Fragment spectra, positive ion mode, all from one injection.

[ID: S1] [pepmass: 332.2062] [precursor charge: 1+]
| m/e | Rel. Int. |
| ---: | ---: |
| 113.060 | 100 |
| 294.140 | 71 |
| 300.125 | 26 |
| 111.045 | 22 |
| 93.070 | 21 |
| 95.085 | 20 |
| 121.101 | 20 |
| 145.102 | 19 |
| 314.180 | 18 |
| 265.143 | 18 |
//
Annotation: By mass alone: 121.101 C9H13+, 113.060 C6H9O2+, 95.085 C7H11+, 93.070 C7H9+. No formula scored well. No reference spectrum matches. Retention time: 516 s.

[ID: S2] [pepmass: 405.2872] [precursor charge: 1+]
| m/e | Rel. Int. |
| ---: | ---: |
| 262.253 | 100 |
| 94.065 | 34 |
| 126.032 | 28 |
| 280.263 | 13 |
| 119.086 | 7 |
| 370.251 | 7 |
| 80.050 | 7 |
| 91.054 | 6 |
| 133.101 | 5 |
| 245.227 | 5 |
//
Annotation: Tentative composition C20H42N2O4P+. Retention time: 519 s.
Peaks: 80.050 C5H6N+; 91.054 C7H7+; 94.065 C6H8N+; 119.086 C9H11+; 126.032 C2H9NO3P+; 133.101 C10H13+; 245.227 C18H29+ (C2H13N2O4P lost); 262.253 C18H32N+ (C2H10NO4P lost); 280.263 C18H34NO+ (C2H8NO3P lost); 370.251 C20H37NO3P+ (H2O + NH3 lost)
Chance of each structure for C20H41N2O4P [M+H]+: CCCCCCCCCC=CCCC=CC(O)C(N)COP(=O)(O)CCN (in silico) 0.13; something else 0.87

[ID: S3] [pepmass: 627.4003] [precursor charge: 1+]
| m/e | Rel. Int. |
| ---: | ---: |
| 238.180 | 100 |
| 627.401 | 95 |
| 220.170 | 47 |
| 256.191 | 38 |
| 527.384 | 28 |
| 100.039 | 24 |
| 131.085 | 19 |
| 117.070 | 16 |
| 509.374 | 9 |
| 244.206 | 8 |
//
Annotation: By mass alone: 131.085 C10H11+, 117.070 C9H9+, 100.039 C4H6NO2+. Tentative formulas, best first: C36H55N2O7+ (score 0.41, explains 100%). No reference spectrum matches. Retention time: 539 s.

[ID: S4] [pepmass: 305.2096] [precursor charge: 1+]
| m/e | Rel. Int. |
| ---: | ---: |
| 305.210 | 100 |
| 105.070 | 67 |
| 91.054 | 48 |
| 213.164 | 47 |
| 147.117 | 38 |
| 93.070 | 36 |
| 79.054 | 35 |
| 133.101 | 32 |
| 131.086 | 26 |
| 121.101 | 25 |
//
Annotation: Tentatively the lipid MG 16:4 (C19H30O4, [M+H-H2O]+). Retention time: 548 s.
Peaks: 79.054 C6H7+; 91.054 C7H7+; 93.070 C7H9+; 105.070 C8H9+; 121.101 C9H13+ (C10H16O3 lost); 131.086 C10H11+ (C9H18O3 lost); 133.101 C10H13+ (C9H16O3 lost); 147.117 C11H15+ (C8H14O3 lost); 213.164 C16H21+ (C3H8O3 lost); 305.210 C19H29O3+ (precursor)

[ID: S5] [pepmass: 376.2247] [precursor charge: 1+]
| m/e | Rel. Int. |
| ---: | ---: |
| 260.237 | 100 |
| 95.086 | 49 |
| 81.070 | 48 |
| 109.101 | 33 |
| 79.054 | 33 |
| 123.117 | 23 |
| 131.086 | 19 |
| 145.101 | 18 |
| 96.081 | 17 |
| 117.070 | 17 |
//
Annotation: Tentative composition C18H35NO5P+. Retention time: 550 s.
Peaks: 79.054 C6H7+; 81.070 C6H9+; 95.086 C7H11+; 96.081 C6H10N+; 109.101 C8H13+; 117.070 C9H9+; 123.117 C9H15+; 131.086 C10H11+

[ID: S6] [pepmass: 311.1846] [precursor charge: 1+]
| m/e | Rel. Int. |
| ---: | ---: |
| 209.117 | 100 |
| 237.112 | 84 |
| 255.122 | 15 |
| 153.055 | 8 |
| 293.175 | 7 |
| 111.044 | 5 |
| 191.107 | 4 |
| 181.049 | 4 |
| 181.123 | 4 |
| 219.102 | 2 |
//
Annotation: C17H27O5+; most likely C17H26O5 as [M+H]+. No structure assigned. Retention time: 554 s.
Peaks: 111.044 C6H7O2+; 153.055 C8H9O3+ (C9H18O2 lost); 191.107 C12H15O2+ (C5H12O3 lost); 209.117 C12H17O3+ (C5H10O2 lost); 237.112 C13H17O4+ (C4H10O lost); 255.122 C13H19O5+ (C4H8 lost); 293.175 C17H25O4+ (H2O lost)

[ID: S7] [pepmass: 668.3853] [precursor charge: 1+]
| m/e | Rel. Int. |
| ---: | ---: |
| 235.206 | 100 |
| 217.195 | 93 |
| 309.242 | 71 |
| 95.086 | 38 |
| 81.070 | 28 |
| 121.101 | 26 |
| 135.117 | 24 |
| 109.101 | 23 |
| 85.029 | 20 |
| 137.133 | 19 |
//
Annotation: Tentative composition C31H58NO14+. Retention time: 557 s.
Peaks: 81.070 C6H9+; 85.029 C4H5O2+; 95.086 C7H11+; 109.101 C8H13+; 121.101 C9H13+; 135.117 C10H15+; 137.133 C10H17+; 217.195 C16H25+; 235.206 C16H27O+; 309.242 C19H33O3+

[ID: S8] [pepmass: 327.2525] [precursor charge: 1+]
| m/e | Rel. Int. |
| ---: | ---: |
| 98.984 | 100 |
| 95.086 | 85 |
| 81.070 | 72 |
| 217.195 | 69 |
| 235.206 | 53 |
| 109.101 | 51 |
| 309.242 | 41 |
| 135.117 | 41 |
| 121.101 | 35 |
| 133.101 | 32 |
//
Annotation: Ion formula C19H35O4+; adduct and structure open. Retention time: 558 s.
Peaks: 81.070 C6H9+; 95.086 C7H11+; 109.101 C8H13+; 121.101 C9H13+; 133.101 C10H13+ (C9H22O4 lost); 135.117 C10H15+ (C9H20O4 lost); 217.195 C16H25+ (C3H10O4 lost); 235.206 C16H27O+ (C3H8O3 lost); 309.242 C19H33O3+ (H2O lost)

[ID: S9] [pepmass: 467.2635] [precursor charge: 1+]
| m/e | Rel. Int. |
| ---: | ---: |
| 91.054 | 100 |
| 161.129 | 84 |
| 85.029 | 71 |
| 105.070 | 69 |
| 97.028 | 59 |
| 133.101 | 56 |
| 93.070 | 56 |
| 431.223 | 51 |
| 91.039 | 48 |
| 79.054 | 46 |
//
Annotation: By mass alone: 161.129 C7H17N2O2+, 133.101 C10H13+, 105.070 C8H9+, 97.028 C5H5O2+, 93.070 C7H9+, 91.054 C7H7+, 91.039 C3H7O3+, 85.029 C4H5O2+, 79.054 C6H7+. No formula scored well. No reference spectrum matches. Retention time: 558 s.

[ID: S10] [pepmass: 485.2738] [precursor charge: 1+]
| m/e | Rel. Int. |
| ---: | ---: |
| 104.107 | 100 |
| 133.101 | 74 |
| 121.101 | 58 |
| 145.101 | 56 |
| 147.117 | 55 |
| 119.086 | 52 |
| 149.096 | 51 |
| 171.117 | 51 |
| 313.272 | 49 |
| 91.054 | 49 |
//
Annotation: By mass alone: 171.117 C13H15+, 149.096 C10H13O+, 147.117 C11H15+, 133.101 C10H13+, 121.101 C9H13+, 119.086 C9H11+, 104.107 C5H14NO+, 91.054 C7H7+. No formula scored well. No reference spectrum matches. Retention time: 559 s.

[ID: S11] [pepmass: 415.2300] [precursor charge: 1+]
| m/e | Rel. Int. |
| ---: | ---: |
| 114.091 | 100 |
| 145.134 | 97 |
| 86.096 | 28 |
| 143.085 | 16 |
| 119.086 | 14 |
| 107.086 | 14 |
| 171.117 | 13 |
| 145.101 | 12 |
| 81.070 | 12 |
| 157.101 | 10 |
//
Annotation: By mass alone: 171.117 C13H15+, 145.134 C7H17N2O+, 143.085 C11H11+, 119.086 C9H11+, 114.091 C6H12NO+, 107.086 C8H11+, 86.096 C5H12N+, 81.070 C6H9+. Tentative formulas, best first: C17H31N6O6+ (score 0.34, explains 93%). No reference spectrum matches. Retention time: 560 s.

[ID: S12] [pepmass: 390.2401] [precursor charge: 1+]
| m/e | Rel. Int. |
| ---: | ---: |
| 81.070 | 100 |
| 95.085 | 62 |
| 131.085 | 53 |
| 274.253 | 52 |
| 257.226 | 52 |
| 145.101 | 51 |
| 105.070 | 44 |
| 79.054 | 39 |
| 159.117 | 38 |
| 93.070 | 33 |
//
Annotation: By mass alone: 159.117 C12H15+, 131.085 C10H11+, 105.070 C8H9+, 95.085 C7H11+, 93.070 C7H9+, 81.070 C6H9+, 79.054 C6H7+. Tentative formulas, best first: C19H37NO5P+ (score 0.44, explains 94%). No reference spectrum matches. Retention time: 563 s.

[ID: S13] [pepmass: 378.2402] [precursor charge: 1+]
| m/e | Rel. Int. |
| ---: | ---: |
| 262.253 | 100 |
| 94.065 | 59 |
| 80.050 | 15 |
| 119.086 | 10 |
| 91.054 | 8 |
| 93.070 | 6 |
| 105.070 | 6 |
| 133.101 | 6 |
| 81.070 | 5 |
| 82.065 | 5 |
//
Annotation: Ion formula C18H37NO5P+; adduct and structure open. Retention time: 564 s.

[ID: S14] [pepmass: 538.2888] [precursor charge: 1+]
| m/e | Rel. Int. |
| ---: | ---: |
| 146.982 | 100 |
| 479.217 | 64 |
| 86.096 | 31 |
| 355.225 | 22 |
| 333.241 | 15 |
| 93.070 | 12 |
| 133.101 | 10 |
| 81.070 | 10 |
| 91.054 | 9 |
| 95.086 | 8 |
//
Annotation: C26H46NNaO7P+; most likely C26H46NO7P as [M+Na]+. No structure assigned. Likely class: Glycerophospholipids. Retention time: 565 s.
Peaks: 81.070 C6H9+; 86.096 C5H12N+; 91.054 C7H7+; 93.070 C7H9+; 95.086 C7H11+; 133.101 C10H13+; 146.982 C2H5NaO4P+; 479.217 C23H37NaO7P+ (C3H9N lost)

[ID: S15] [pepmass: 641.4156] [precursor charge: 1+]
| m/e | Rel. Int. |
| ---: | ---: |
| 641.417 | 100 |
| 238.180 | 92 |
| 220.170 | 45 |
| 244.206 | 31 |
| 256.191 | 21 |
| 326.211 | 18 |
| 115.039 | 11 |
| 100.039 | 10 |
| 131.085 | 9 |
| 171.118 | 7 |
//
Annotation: Tentative formulas, best first: C37H57N2O7+ (score 0.72, explains 96%). Under C37H57N2O7+: main product ions: 326.211 C21H28NO2+, 256.191 C14H26NO3+, 244.206 C17H26N+, 238.180 C14H24NO2+, 220.170 C14H22NO+, 131.085 C10H11+, 115.039 C5H7O3+, 100.039 C4H6NO2+. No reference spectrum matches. Retention time: 566 s.

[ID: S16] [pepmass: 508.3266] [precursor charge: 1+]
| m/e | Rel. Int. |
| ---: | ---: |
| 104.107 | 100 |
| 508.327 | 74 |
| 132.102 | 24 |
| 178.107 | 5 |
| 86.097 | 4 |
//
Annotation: [M+H]+ of C28H45NO7; probably CCC=CCC=CCC=CCC=CCC=CCC(=O)OCC(O)COC(OCC[N+](C)(C)C)C(=O)[O-] or a near isomer. Retention time: 568 s.
Peaks: 86.097 C5H12N+; 104.107 C5H14NO+; 132.102 C6H14NO2+; 178.107 C7H16NO4+; 508.327 C28H46NO7+ (precursor)
Chance of each structure for C28H45NO7 [M+H]+: CCC=CCC=CCC=CCC=CCC=CCC(=O)OCC(O)COC(OCC[N+](C)(C)C)C(=O)[O-] 0.71; something else 0.29

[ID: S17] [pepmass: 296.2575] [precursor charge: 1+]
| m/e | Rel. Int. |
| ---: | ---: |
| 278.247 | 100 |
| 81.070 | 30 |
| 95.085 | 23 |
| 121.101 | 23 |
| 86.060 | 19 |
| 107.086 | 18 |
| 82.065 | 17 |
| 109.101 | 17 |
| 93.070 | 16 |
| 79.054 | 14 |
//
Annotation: Tentatively the lipid SPB 18:3;O2 (C18H33NO2, [M+H]+). Retention time: 569 s.
Peaks: 79.054 C6H7+; 81.070 C6H9+; 82.065 C5H8N+; 86.060 C4H8NO+; 93.070 C7H9+; 95.085 C7H11+; 107.086 C8H11+ (C10H23NO2 lost); 109.101 C8H13+ (C10H21NO2 lost); 121.101 C9H13+ (C9H21NO2 lost); 278.247 C18H32NO+ (H2O lost)

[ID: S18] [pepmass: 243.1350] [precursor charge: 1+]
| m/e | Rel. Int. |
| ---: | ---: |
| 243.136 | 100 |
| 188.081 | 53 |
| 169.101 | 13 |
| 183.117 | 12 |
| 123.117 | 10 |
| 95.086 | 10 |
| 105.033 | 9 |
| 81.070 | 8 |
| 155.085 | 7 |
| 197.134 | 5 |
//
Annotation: C14H20NaO2+; most likely C14H20O2 as [M+Na]+. No structure assigned. Retention time: 571 s.
Peaks: 81.070 C6H9+ (C8H11NaO2 lost); 95.086 C7H11+ (C7H9NaO2 lost); 105.033 C7H5O+ (C7H15NaO lost); 123.117 C9H15+ (C5H5NaO2 lost); 155.085 C12H11+ (C2H9NaO2 lost); 169.101 C13H13+ (CH7NaO2 lost); 183.117 C14H15+ (H5NaO2 lost); 188.081 C10H13NaO2+•; 243.136 C14H20NaO2+ (precursor)

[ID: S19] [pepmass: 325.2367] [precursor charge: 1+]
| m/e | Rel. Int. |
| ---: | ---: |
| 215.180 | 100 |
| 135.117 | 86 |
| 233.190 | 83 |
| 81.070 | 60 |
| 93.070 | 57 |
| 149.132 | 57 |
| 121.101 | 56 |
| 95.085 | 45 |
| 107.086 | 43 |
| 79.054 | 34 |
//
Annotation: Probably MG 16:3, C19H32O4, as [M+H]+. Retention time: 571 s.
Peaks: 79.054 C6H7+; 81.070 C6H9+; 93.070 C7H9+; 95.085 C7H11+; 107.086 C8H11+; 121.101 C9H13+; 135.117 C10H15+ (C9H18O4 lost); 149.132 C11H17+ (C8H16O4 lost); 215.180 C16H23+ (C3H10O4 lost); 233.190 C16H25O+ (C3H8O3 lost)

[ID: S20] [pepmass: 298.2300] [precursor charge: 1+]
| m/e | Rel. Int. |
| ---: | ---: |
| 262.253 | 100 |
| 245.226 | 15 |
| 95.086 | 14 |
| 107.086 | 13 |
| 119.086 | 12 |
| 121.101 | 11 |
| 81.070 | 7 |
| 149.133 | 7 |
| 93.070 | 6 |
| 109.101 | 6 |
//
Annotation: C18H33ClN+; most likely C18H32ClN as [M+H]+. No structure assigned. Retention time: 572 s.
Peaks: 81.070 C6H9+; 93.070 C7H9+; 95.086 C7H11+; 107.086 C8H11+ (C10H22ClN lost); 109.101 C8H13+ (C10H20ClN lost); 119.086 C9H11+ (C9H22ClN lost); 121.101 C9H13+ (C9H20ClN lost); 149.133 C11H17+ (C7H16ClN lost); 262.253 C18H32N+ (HCl lost)

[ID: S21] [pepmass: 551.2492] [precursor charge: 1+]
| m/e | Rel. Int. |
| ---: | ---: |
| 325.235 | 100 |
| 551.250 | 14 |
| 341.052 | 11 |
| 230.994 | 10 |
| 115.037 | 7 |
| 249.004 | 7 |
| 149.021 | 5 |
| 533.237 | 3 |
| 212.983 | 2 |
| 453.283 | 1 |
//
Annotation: Probably SQMG 14:0, C23H44O11S, as [M+Na]+. Retention time: 576 s.
Peaks: 115.037 C3H8NaO3+; 230.994 C6H8NaO6S+; 325.235 C17H34NaO4+; 341.052 C9H18NaO10S+; 551.250 C23H44NaO11S+ (precursor)

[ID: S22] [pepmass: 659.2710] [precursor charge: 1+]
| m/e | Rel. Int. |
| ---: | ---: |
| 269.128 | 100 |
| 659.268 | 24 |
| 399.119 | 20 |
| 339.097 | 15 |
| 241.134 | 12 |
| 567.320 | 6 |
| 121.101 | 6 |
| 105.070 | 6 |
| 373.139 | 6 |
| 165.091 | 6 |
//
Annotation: C35H39N4O9+; most likely C35H38N4O9 as [M+H]+. No structure assigned. Retention time: 577 s.
Peaks: 105.070 C8H9+; 121.101 C9H13+; 165.091 C10H13O2+; 241.134 C15H17N2O+; 269.128 C16H17N2O2+; 339.097 C18H15N2O5+; 373.139 C19H21N2O6+; 399.119 C20H19N2O7+; 659.268 C35H39N4O9+ (precursor)

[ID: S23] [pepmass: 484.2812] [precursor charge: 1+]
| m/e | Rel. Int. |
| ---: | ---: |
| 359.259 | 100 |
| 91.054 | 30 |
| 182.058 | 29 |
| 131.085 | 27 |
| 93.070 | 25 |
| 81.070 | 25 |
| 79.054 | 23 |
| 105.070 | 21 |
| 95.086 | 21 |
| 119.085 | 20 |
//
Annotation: By mass alone: 131.085 C10H11+, 119.085 C9H11+, 105.070 C8H9+, 95.086 C7H11+, 93.070 C7H9+, 91.054 C7H7+, 81.070 C6H9+, 79.054 C6H7+. Tentative formulas, best first: C25H43NO6P+ (score 0.49, explains 100%); C27H38N3O5+ (score 0.09, explains 100%). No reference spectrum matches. Retention time: 578 s.

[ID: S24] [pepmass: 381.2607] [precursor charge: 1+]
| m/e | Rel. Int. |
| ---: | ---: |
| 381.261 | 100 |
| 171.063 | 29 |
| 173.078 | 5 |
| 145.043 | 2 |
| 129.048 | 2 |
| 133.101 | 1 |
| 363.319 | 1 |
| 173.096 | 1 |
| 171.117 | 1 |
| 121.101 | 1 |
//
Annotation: C20H38NaO5+; most likely C20H38O5 as [M+Na]+. No structure assigned. Another ion of the same compound would help confirm this. Retention time: 579 s.
Peaks: 171.063 C6H12NaO4+; 173.078 C6H14NaO4+; 381.261 C20H38NaO5+ (precursor)

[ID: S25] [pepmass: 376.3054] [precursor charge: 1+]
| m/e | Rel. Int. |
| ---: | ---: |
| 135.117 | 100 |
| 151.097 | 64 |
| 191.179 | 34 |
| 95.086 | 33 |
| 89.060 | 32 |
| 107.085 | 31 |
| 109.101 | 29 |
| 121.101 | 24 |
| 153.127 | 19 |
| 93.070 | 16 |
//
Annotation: C20H42NO5+; most likely C20H38O5 as [M+NH4]+. No structure assigned. Retention time: 579 s.
Peaks: 93.070 C7H9+; 95.086 C7H11+; 107.085 C8H11+; 109.101 C8H13+; 121.101 C9H13+; 135.117 C10H15+; 151.097 C6H15O4+; 153.127 C10H17O+; 191.179 C14H23+ (C6H19NO5 lost)

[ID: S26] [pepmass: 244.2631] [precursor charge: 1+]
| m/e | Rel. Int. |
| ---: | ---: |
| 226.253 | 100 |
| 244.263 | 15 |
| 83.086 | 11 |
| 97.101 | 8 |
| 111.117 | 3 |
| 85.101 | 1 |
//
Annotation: Tentatively the lipid SPB 15:0;O (C15H33NO, [M+H]+). Retention time: 580 s.
Peaks: 83.086 C6H11+ (C9H23NO lost); 97.101 C7H13+ (C8H21NO lost); 226.253 C15H32N+ (H2O lost); 244.263 C15H34NO+ (precursor)

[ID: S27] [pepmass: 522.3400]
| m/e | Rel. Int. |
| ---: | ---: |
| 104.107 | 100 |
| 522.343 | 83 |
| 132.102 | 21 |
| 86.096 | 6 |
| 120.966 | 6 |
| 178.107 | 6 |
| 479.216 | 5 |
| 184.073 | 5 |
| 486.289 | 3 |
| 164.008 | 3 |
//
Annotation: By mass alone: 132.102 C6H14NO2+, 104.107 C5H14NO+, 86.096 C5H12N+. Tentative formulas, best first: C27H49NNaO7+ (score 0.12, explains 82%). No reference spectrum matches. Retention time: 581 s.

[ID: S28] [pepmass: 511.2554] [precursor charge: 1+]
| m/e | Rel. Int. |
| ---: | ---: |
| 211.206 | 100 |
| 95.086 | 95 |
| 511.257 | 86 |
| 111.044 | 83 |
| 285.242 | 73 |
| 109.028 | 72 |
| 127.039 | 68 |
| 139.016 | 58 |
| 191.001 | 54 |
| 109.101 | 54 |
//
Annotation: Tentative composition C23H43O10S+. Another ion of the same compound would help confirm this. Retention time: 584 s.
Peaks: 95.086 C7H11+; 109.028 C6H5O2+; 109.101 C8H13+; 111.044 C6H7O2+; 127.039 C6H7O3+; 191.001 C6H7O5S+; 211.206 C14H27O+; 285.242 C17H33O3+; 511.257 C23H43O10S+ (precursor)

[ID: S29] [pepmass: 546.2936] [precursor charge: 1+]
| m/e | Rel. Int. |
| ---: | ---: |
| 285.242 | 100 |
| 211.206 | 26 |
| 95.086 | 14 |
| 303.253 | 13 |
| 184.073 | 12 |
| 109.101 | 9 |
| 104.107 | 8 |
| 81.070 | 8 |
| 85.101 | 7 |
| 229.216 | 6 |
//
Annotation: Tentatively the lipid SQMG 14:0 (C23H44O11S, [M+NH4]+). Retention time: 585 s.
Peaks: 81.070 C6H9+; 85.101 C6H13+; 95.086 C7H11+; 109.101 C8H13+; 184.073 C9H12O4+•; 211.206 C14H27O+; 229.216 C14H29O2+; 285.242 C17H33O3+; 303.253 C17H35O4+

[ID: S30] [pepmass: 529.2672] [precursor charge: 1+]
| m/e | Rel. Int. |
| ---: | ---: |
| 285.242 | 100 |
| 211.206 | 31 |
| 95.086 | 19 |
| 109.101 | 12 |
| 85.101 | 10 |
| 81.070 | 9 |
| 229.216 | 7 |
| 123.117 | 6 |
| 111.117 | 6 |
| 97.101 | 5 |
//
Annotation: Probably SQMG 14:0, C23H44O11S, as [M+H]+. Retention time: 585 s.
Peaks: 81.070 C6H9+; 85.101 C6H13+; 95.086 C7H11+; 97.101 C7H13+; 109.101 C8H13+; 111.117 C8H15+; 123.117 C9H15+; 211.206 C14H27O+; 229.216 C14H29O2+; 285.242 C17H33O3+

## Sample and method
Source given for the study: environmental samples
Instrument: Q Exactive
Material: seawater dissolved organic matter
Method: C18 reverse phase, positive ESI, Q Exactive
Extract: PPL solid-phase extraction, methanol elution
Latitude and longitude as deposited: 34.85 N, 121.59 W
Project: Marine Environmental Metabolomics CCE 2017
